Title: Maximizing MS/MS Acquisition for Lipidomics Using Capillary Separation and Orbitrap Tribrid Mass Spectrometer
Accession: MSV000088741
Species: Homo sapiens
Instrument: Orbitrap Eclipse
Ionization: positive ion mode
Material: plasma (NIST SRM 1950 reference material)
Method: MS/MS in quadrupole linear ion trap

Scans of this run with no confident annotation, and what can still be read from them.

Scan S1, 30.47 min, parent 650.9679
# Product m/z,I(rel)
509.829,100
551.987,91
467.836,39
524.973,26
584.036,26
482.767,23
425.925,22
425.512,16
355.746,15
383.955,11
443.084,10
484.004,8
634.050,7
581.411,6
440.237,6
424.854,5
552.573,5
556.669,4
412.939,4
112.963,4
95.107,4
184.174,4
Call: Likely inorganic or metal-containing ion.

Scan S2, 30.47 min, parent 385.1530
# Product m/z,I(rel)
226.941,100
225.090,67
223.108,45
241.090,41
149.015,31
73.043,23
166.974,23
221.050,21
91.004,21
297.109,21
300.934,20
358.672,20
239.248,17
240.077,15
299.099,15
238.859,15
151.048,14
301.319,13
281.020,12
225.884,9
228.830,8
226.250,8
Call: Unassigned.

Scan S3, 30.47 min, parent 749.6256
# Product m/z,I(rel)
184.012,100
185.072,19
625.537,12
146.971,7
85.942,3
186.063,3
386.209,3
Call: Best ion formula, uncertain: C42H87NO7P+. The selected precursor is its M+1 isotope peak.

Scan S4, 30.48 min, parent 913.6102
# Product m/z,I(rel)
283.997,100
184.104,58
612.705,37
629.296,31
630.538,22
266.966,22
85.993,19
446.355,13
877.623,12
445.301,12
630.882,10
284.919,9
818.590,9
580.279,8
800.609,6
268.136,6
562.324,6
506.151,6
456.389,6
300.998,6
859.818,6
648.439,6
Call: Best ion formula, uncertain: C52H91KO8P+. Another ion of the same compound would help confirm this.

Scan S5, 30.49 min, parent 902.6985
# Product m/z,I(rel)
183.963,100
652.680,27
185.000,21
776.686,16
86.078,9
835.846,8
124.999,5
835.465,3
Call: C54H97NO7P+; most likely C54H96NO7P as [M+H]+. No structure assigned. This scan alone may not settle the call.
Annotated peaks: m/z 124.999 C2H6O4P+; m/z 183.963 C2H3NO7P+; m/z 185.000 C7H6O4P+

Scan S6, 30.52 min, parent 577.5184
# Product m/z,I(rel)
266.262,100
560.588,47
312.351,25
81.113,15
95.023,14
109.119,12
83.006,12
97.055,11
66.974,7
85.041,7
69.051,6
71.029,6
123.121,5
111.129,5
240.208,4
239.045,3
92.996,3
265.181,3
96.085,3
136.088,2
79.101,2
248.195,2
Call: The ion is C37H69O4+. This scan alone may not settle the call. Much of the strong signal is not assigned to this ion.

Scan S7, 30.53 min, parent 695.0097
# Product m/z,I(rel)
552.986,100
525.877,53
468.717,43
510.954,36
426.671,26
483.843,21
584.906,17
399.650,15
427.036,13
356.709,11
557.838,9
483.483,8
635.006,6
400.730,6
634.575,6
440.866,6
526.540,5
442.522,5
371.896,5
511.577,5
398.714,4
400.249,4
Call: Likely inorganic or metal-containing ion.

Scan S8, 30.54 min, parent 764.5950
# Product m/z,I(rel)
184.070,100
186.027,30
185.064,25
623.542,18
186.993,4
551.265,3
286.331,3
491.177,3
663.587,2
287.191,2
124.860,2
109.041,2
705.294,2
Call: Best ion formula, uncertain: C45H83NO6P+. Much of the strong signal is not assigned to this ion.
